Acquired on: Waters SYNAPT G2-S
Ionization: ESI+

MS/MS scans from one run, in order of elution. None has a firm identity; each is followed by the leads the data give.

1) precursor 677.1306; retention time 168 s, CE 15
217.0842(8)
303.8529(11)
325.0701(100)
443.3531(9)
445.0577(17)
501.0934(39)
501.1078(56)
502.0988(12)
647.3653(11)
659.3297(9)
Ion formula probably C28H30NaO18+. This scan alone may not settle the call.

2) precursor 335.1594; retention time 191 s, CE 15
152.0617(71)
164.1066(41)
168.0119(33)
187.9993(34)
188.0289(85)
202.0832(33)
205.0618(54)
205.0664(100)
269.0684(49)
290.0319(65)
No confident match or formula.

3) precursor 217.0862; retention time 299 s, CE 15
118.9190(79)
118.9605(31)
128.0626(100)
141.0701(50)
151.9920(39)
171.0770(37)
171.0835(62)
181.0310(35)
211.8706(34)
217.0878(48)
Ion formula probably C13H13O3+. Much of the strong signal is not assigned to this ion.

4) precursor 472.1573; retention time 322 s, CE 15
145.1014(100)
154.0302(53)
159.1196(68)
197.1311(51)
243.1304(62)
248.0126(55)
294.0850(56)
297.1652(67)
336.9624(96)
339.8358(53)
Ion formula C22H27NNaO9+; adduct and structure open. This ion alone may not settle the call.

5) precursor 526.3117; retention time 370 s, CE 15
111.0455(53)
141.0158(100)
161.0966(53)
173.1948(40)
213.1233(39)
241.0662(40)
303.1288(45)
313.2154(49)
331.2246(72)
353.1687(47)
Low-mass fragments fit 111.0455 C6H7O2+.

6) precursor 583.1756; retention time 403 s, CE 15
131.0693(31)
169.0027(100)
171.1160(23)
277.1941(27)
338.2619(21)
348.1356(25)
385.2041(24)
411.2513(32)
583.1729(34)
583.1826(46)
Ion formula probably C25H36KO13+. This ion alone may not settle the call.

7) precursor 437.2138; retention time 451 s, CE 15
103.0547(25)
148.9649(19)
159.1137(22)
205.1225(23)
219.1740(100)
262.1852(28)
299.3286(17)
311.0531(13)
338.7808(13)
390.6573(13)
Low-mass fragments fit 103.0547 C8H7+.

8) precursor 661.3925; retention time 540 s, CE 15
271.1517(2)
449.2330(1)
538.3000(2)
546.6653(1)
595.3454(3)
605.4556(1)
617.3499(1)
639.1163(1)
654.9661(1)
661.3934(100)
Reads as multiply charged ion. This ion alone may not settle the call.

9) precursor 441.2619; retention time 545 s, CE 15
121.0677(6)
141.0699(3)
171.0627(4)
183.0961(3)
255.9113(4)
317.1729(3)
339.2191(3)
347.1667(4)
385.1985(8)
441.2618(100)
Losses from the precursor: C4H8 to 385.1985. Low-mass fragments fit 141.0699 C11H9+.

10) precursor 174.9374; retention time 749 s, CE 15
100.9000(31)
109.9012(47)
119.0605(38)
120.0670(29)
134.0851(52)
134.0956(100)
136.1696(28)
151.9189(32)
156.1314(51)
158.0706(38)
Unknown. The spectrum may be mixed.
